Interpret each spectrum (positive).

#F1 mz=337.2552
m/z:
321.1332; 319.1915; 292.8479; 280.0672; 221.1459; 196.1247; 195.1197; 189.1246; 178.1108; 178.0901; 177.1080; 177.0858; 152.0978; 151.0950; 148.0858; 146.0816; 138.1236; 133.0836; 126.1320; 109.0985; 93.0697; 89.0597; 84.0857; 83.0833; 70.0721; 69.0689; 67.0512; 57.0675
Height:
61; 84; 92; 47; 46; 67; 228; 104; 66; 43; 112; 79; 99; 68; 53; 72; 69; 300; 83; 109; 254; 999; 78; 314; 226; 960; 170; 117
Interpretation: By mass alone: 93.0697 C7H9+, 89.0597 C4H9O2+, 69.0689 C5H9+. Possible markers: 89.0597 (polyethylene glycol unit). tR 1.6 min.

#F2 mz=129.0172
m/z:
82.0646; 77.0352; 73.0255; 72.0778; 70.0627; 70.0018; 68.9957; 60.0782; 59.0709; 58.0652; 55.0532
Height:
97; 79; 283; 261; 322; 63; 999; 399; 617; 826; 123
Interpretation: Composition C5H5O4+; not identified further. A better scan would help confirm this. Some main peaks are unassigned, so the spectrum may be mixed. tR 2.7 min.

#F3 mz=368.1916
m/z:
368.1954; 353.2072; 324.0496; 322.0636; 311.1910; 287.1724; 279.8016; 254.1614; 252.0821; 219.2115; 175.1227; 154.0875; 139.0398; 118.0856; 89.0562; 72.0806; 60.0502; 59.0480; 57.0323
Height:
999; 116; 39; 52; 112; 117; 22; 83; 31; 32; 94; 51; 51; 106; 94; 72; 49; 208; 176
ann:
C19H27N3NaO3+ (precursor); -; -; -; -; -; -; C14H21N3Na+ loss of C5H6O3; -; C16H27+ loss of C3N3NaO3; C11H15N2+ loss of C8H12NNaO3; -; C7H7O3+; C5H12NO2+; -; C4H10N+; -; C3H7O+; C3H5O+
Interpretation: Likely formula C19H27N3O3 ([M+Na]+, ion C19H27N3NaO3+). Class: Carboxylic acids and derivatives. Another ion of the same compound would help confirm this. tR 1.5 min.

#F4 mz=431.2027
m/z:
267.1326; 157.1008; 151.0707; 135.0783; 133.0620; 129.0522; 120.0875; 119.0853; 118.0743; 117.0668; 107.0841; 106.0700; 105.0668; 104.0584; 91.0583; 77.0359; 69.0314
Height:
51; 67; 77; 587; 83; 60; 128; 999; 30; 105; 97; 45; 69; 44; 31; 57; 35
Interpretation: By mass alone: 157.1008 C12H13+, 119.0853 C9H11+. tR 1.7 min.

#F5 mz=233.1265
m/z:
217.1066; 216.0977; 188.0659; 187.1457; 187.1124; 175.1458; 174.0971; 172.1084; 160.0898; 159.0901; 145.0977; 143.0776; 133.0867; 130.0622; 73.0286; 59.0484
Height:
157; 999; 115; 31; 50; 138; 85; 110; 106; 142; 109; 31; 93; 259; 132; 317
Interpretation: Likely formula C13H16N2O2 ([M+H]+, ion C13H17N2O2+). tR 1.5 min.

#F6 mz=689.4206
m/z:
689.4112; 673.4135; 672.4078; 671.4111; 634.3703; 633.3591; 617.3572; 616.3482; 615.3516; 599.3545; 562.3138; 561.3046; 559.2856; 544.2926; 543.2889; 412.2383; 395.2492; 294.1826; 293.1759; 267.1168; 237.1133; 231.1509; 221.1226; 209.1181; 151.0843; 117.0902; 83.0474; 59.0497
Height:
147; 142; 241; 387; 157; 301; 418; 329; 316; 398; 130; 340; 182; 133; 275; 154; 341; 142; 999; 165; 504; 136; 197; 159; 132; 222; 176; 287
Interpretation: Mass differences fit H2O to 671.4111, C4H8 to 633.3591. By mass alone: 59.0497 C3H7O+. tR 2.7 min.

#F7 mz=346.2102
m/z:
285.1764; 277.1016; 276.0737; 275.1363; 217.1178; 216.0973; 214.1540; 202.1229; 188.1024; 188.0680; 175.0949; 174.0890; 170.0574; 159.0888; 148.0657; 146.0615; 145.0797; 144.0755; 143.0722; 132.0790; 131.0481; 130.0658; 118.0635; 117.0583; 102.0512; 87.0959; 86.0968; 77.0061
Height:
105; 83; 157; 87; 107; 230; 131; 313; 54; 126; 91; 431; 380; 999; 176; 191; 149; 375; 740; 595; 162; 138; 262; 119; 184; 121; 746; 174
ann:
-; -; -; C15H19N2O3+ loss of C4H9N; -; -; C10H20N3O2+ loss of C9H8O; C13H16NO+ loss of C6H12N2O2; C7H14N3O3+ loss of C12H14; -; -; C11H12NO+ loss of C8H16N2O2; -; -; -; -; -; C5H10N3O2+; -; C9H10N+; C9H7O+; C9H8N+; C8H8N+; -; -; -; C5H12N+; -
Interpretation: Likely formula C19H27N3O3 ([M+H]+, ion C19H28N3O3+). Class: Carboxylic acids and derivatives. tR 1.5 min.
Candidates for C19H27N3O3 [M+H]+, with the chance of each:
CCOC(=O)C(CC(C)C)NC(=O)C(N)Cc1c[nH]c2ccccc12 0.20
CCOC(=O)C(Cc1c[nH]c2ccccc12)NC(=O)C(N)CC(C)C 0.08
CC(C)(C)CC(C)(NC(=O)C(N)Cc1c[nH]c2ccccc12)C(=O)O 0.03
none of these 0.69

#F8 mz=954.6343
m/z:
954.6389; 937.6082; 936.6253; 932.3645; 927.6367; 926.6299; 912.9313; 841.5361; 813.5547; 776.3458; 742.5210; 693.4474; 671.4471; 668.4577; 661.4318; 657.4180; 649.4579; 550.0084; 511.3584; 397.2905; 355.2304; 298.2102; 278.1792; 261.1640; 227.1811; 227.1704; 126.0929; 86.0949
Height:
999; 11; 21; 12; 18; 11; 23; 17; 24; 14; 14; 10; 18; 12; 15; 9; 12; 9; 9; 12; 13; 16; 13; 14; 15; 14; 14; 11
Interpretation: Mass differences fit NH3 to 937.6082, H2O to 936.6253. By mass alone: 86.0949 C5H12N+. Possible markers: 86.0949 (leucine or isoleucine immonium). tR 2.2 min.

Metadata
Species: Antarctic bacteria
MS platform: Agilent QTOF
Preparation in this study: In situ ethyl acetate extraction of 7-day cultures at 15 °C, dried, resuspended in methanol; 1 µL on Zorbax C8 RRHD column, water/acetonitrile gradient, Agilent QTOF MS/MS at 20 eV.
Sample: treatment: sodium nitroprusside (SNP)
Data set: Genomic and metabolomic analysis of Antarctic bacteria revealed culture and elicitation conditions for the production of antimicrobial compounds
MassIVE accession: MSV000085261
